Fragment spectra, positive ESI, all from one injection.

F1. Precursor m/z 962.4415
673.2858 3
675.2864 1
747.3272 3
748.3234 2
792.2686 1 C34H51N5NaO9S3+
793.2762 1 C34H52N5NaO9S3+•
829.3761 1
830.3317 1
861.3894 1
862.3570 2
863.3585 1
900.4288 3
901.4368 1 C44H70N4NaO10S2+ (CH3NS lost)
902.4435 1
912.4092 1
913.4055 1
930.4213 1
931.4164 1 C44H70N5NaO9S3+•
944.4293 3 C45H71N5NaO9S3+ (H2O lost)
945.4319 2 C45H72N5NaO9S3+•
946.4368 1
962.4407 100 precursor
Interpretation: [M+Na]+ of C45H73N5O10S3; a weak lead is Hoiamide B, CCCC(C)C(O)C(C)C1OC(=O)C(C(C)O)NC(=O)C(C(C)CC)OC(=O)C(C)C(O)C(C(C)CC)NC(=O)C2(C)CSC(=N2)C2(C)CSC(=N2)c2csc(n2)CC(OC)C1C or something close to it. Eluted at 488 s.
Candidates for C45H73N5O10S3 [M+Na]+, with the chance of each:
  34% Hoiamide B, CCCC(C)C(O)C(C)C1OC(=O)C(C(C)O)NC(=O)C(C(C)CC)OC(=O)C(C)C(O)C(C(C)CC)NC(=O)C2(C)CSC(=N2)C2(C)CSC(=N2)c2csc(n2)CC(OC)C1C
  4% CCCC(C)C(O)C(C)C1OC(=O)CC(C(C)O)NC(=O)C(C(C)C)OC(=O)C(C)C(O)C(C(C)CC)NC(=O)C2(C)CSC(=N2)C2(C)CSC(=N2)c2csc(n2)CC(OC)C1C
  62% not listed

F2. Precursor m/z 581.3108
393.2112 2
407.2162 4
421.2378 13
422.2429 5
436.2575 2 C26H34N3O3+
437.2578 2 C30H33N2O+
465.2233 2
476.2590 3 C33H34NO2+
477.2548 2
479.2424 5 C30H31N4O2+
480.2411 2 C34H30N3+
493.2531 4
494.2656 18 C33H36NO3+ (C2H5N3O lost)
495.2706 5
496.2812 2 C33H38NO3+ (C2H3N3O lost)
507.2745 5 C32H35N4O2+ (C3H6O2 lost)
508.2721 4 C33H36N2O3+•
552.2724 2 C33H36N4O4+•
553.2790 16 C33H37N4O4+ (C2H4 lost)
554.2846 6
555.2862 3
581.3112 100 precursor
Interpretation: Ion C35H41N4O4+, likely [M+H]+ of C35H40N4O4; structure open. Eluted at 420 s.

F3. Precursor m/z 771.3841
154.1219 14 C9H16NO+
163.1477 11 C12H19+
172.0243 8
197.0201 5 C8H9N2S2+
239.0304 8
265.0442 7
277.0816 8
281.1320 6
359.1592 19
377.1704 14
409.1953 19
503.1898 5
521.2028 7
621.2621 9 C31H45N2O7S2+
657.3510 6
703.3414 15
707.3890 7
721.3441 5 C36H57N4O5S3+ (CH6O2 lost)
735.3621 7 C37H59N4O5S3+ (2 H2O lost)
753.3745 10 C37H61N4O6S3+ (H2O lost)
754.3770 5 C37H62N4O6S3+•
771.3842 100 precursor
Interpretation: Likely Hoiamide C, CCCC(C)C(O)C(C)C(O)C(C)C(Cc1nc(C2=NC(C)(C3=NC(C)(C(=O)NC(C(C)CC)C(O)C(C)C(=O)OCC)CS3)CS2)cs1)OC or a close isomer (C37H62N4O7S3, [M+H]+). Class: Carboxylic acids and derivatives. Eluted at 427 s.
Candidates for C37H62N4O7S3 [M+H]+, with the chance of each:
  83% Hoiamide C, CCCC(C)C(O)C(C)C(O)C(C)C(Cc1nc(C2=NC(C)(C3=NC(C)(C(=O)NC(C(C)CC)C(O)C(C)C(=O)OCC)CS3)CS2)cs1)OC
  17% not listed

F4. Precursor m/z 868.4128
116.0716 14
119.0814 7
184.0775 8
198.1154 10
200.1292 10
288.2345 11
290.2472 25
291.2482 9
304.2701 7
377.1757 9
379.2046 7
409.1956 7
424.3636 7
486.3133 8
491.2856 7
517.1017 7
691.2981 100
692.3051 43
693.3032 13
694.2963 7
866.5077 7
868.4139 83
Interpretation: By mass alone: 119.0814 C4H11N2O2+. Formula: undetermined. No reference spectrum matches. Eluted at 437 s.

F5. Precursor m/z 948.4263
673.2894 1
747.3212 1
748.3268 1
749.3254 1
778.2556 1 C33H49N5NaO9S3+
847.3763 1
848.3376 2
849.3452 1
850.3420 1
886.4241 2
887.4257 2
888.4211 1
898.3837 1
904.3975 1
916.3983 1 C43H67N5NaO9S3+ (CH4O lost)
917.3934 1
930.4146 3 C44H69N5NaO9S3+ (H2O lost)
931.4164 2 C44H70N5NaO9S3+•
932.4216 1
948.4266 100 precursor
Interpretation: [M+Na]+ of C44H71N5O10S3; a weak lead is Hoiamide A, CCCC(C)C(O)C(C)C1OC(=O)C(C(C)O)NC(=O)C(C(C)C)OC(=O)C(C)C(O)C(C(C)CC)NC(=O)C2(C)CSC(=N2)C2(C)CSC(=N2)c2csc(n2)CC(OC)C1C or something close to it. Another ion of the same compound would help confirm this. Eluted at 469 s.

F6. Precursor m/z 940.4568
172.0240 4
216.1189 3
277.0834 5 C10H17N2O5S+
359.1534 4
377.1707 4
409.1991 5
506.2047 4
521.2123 3
553.2275 4
657.2900 3
663.3457 3
689.3271 5
707.3338 6
762.3558 3
770.2979 4
808.3472 5 C43H58N3O6S3+
810.3437 3 C39H60N3O9S3+
890.4270 7
891.4167 4
892.4194 4
908.4432 3
940.4565 100 precursor
Interpretation: Ion formula probably C45H74N5O10S3+. Class: Peptidomimetics. Eluted at 487 s.

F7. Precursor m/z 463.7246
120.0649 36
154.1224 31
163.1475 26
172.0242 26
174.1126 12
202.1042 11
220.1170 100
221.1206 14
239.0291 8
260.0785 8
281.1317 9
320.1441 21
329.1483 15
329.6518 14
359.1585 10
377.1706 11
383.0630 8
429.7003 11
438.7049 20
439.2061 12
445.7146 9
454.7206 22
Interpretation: By mass alone: 174.1126 C8H16NO3+, 172.0242 C6H6NO5+, 163.1475 C12H19+, 154.1224 C9H16NO+, 120.0649 C4H10NO3+. Formula: undetermined. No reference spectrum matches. Eluted at 469 s.

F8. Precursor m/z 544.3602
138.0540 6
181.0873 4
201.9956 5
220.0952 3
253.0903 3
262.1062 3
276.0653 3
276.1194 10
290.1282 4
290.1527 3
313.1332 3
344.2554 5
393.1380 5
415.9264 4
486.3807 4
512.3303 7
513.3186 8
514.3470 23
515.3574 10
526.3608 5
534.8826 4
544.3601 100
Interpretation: Mass differences fit CH2O to 514.3470, CH5N to 513.3186. Formula candidates: C25H55NO9P+ (74% of fragment height). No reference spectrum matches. Eluted at 364 s.

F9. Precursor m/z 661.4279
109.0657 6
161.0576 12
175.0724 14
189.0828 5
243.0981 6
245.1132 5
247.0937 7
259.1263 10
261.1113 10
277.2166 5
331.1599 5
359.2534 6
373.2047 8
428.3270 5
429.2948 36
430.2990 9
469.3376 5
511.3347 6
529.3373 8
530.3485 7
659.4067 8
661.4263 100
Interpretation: Formula: undetermined. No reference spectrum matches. Eluted at 492 s.

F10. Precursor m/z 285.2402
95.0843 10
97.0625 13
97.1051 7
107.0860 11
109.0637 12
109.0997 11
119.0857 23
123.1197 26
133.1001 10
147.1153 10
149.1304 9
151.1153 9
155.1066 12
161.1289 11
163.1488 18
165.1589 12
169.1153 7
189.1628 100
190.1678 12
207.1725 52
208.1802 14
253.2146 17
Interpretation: Mass differences fit CH4O to 253.2146. Formula: undetermined. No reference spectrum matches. Eluted at 453 s.

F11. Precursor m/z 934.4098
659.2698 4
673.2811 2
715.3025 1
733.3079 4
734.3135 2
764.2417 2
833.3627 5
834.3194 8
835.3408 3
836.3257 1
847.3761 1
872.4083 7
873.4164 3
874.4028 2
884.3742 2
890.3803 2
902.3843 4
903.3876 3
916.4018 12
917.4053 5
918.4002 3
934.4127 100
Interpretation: Mass differences fit CH4O to 902.3843. Formula: undetermined. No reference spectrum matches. Eluted at 445 s.

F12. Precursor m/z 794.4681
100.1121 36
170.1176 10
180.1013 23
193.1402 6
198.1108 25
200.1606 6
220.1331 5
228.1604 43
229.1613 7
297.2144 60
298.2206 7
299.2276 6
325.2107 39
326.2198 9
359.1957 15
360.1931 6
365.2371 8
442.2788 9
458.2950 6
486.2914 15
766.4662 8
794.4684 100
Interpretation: By mass alone: 170.1176 C9H16NO2+, 100.1121 C6H14N+. Formula: undetermined. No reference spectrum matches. Eluted at 388 s.

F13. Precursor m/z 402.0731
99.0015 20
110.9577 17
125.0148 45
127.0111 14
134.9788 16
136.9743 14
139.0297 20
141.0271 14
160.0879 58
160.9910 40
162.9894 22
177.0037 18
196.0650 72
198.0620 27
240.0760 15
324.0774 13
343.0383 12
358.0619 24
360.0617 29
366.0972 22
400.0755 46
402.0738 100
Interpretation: Ion formula probably C20H17ClNO6+. Eluted at 389 s.

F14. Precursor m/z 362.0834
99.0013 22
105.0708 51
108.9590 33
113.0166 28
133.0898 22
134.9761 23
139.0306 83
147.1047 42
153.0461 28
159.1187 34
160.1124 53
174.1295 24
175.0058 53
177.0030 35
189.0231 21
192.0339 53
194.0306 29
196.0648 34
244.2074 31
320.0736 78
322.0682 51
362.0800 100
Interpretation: Mass differences fit C2H2O to 320.0736. Formula: undetermined. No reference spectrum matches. Eluted at 364 s.

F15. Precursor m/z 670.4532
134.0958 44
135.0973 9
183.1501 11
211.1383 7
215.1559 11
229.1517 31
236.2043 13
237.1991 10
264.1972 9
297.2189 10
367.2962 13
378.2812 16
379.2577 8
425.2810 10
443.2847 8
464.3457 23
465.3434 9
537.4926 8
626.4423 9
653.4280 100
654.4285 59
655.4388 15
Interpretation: Mass differences fit NH3 to 653.4280. By mass alone: 134.0958 C9H12N+. Formula: undetermined. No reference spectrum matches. Eluted at 405 s.

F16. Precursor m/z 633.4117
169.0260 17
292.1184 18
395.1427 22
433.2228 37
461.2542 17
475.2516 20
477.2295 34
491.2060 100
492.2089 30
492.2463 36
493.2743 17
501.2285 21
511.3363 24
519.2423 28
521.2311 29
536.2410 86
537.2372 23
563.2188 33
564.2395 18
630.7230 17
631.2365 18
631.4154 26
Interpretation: Formula: undetermined. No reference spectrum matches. Eluted at 471 s.

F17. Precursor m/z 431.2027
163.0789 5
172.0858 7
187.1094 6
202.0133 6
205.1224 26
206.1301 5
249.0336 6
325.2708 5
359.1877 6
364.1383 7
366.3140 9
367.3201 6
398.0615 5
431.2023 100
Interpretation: Ion formula probably C22H32NaO7+. Eluted at 368 s.

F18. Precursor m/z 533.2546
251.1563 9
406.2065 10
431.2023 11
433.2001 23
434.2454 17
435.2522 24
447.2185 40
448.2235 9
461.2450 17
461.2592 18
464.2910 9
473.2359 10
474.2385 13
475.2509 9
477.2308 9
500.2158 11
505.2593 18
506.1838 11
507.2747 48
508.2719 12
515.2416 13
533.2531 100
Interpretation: Ion formula probably C33H33N4O3+. This scan alone may not settle the call. Eluted at 496 s.

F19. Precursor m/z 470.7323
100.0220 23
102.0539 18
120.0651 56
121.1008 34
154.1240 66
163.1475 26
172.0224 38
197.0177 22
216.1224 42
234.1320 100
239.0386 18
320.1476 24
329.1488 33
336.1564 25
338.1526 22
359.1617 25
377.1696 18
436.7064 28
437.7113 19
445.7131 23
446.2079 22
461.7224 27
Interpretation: By mass alone: 163.1475 C12H19+, 121.1008 C9H13+, 120.0651 C4H10NO3+, 102.0539 C4H8NO2+. Formula: undetermined. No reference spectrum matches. Eluted at 490 s.

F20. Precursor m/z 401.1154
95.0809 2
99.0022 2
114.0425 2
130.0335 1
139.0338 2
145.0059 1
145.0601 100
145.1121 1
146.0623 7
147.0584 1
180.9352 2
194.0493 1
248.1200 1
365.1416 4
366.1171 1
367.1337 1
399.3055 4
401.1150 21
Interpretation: By mass alone: 145.0601 C5H9N2O3+. Formula candidates: C20H21N2O5S+ (63% of fragment height). The first would be C20H20N2O5S as [M+H]+. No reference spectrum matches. Eluted at 423 s.

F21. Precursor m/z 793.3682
691.2991 7
692.3005 3
693.2997 1 C33H54N2NaO6S3+
775.3558 1 C37H60N4NaO6S3+ (H2O lost)
793.3681 100 precursor
Interpretation: Likely Hoiamide C, CCCC(C)C(O)C(C)C(O)C(C)C(Cc1nc(C2=NC(C)(C3=NC(C)(C(=O)NC(C(C)CC)C(O)C(C)C(=O)OCC)CS3)CS2)cs1)OC or a close isomer (C37H62N4O7S3, [M+Na]+). Another ion of the same compound would help confirm this. Eluted at 429 s.

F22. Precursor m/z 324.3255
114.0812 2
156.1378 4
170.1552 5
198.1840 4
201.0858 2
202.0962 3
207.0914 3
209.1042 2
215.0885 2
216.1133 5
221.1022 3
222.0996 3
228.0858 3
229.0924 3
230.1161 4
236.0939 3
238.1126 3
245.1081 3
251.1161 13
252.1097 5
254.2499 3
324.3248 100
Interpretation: Ion formula probably C21H42NO+. This scan alone may not settle the call. Eluted at 508 s.

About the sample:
Organism: Alcyonacea (coral)
Acquired on: maXis 4G
Preparation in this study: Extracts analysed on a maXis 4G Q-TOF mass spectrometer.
Material: coral extract
Method: maXis 4G, LC-MS/MS
Dataset: SIO coral
MassIVE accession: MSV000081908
